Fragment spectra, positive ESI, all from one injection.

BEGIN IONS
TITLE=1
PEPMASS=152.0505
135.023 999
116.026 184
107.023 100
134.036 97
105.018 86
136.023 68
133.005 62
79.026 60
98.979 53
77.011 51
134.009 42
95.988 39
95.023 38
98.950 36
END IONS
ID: Neutral losses: NH3 to 135.023. Elutes at 30 s.

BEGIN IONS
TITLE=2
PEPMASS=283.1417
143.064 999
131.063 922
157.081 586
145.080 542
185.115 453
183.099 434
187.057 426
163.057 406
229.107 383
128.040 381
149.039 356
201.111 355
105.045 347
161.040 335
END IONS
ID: Tentative composition C12H19N4O4+. Another ion of the same compound would help confirm this. Some main peaks are unassigned, so the spectrum may be mixed. Elutes at 135 s.

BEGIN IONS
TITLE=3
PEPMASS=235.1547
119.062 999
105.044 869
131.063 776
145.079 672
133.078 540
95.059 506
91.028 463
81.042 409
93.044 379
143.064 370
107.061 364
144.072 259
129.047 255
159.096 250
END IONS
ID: Fragments with one fitting formula: 105.044 C6H5N2+, 91.028 C5H3N2+. Elutes at 143 s.

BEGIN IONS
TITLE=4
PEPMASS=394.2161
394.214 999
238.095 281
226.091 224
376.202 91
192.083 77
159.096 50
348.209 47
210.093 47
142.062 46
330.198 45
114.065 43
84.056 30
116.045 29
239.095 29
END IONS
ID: Neutral losses: CH2O2 to 348.209, CH2O2 + H2O to 330.198. Elutes at 151 s.

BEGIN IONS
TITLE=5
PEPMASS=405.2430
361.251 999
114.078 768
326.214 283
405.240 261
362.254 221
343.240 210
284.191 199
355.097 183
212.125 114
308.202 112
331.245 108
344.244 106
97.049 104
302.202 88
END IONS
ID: Ranked ion formulas (unconfirmed): C19H37N2O5S+ (score 0.08, explains 70%). Neutral losses: CO2 to 361.251. Elutes at 159 s.

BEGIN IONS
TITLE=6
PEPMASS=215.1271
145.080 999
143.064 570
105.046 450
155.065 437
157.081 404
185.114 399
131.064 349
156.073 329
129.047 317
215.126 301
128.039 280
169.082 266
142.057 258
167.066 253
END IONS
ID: No annotation. Elutes at 163 s.

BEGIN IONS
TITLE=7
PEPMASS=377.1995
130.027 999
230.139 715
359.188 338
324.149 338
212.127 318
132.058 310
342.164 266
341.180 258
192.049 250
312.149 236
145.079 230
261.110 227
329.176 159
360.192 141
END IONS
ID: Neutral losses: H2O to 359.188. Elutes at 165 s.

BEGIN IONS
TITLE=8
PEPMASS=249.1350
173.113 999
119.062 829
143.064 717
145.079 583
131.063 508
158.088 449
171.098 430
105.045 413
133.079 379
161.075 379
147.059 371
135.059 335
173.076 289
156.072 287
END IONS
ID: Fragments with one fitting formula: 105.045 C6H5N2+. Elutes at 166 s.

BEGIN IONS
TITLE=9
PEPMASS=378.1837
360.172 999 C19H23FN3O3+ (loss of H2O)
210.059 861
342.160 697 C19H21FN3O2+ (loss of 2 H2O)
262.094 414 C13H14N2O4+•
250.093 323
361.175 261
330.162 261 C18H21FN3O2+ (loss of CH4O2)
274.095 247 C14H14N2O4+•
378.181 236 precursor
314.128 186 C17H18N2O4+•
278.127 183 C14H18N2O4+•
302.128 147 C16H18N2O4+•
343.163 143
288.112 138 C15H16N2O4+•
END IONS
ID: Tentative composition C19H25FN3O4+. Confidence 0.53. Elutes at 180 s.

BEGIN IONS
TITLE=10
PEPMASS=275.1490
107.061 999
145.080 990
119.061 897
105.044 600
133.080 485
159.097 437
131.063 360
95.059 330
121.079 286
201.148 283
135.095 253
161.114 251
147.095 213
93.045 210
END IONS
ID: Neutral losses: C2H2O3 to 201.148. Fragments with one fitting formula: 105.044 C6H5N2+, 93.045 C5H5N2+. Elutes at 201 s.

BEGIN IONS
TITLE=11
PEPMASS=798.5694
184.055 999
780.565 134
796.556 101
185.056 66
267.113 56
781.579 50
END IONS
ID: Tentative composition C44H81NO9P+. Another ion of the same compound would help confirm this. Some main peaks are unassigned, so the spectrum may be mixed. Elutes at 398 s.

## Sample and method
Organism or sample type: Ramaria rubripermanens
MS platform: impact HD
Extract: methanol
Setting: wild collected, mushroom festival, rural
Material: mushroom fruiting body tissue
Dataset: Mount Pisgah Mushrooms 2019 Samples
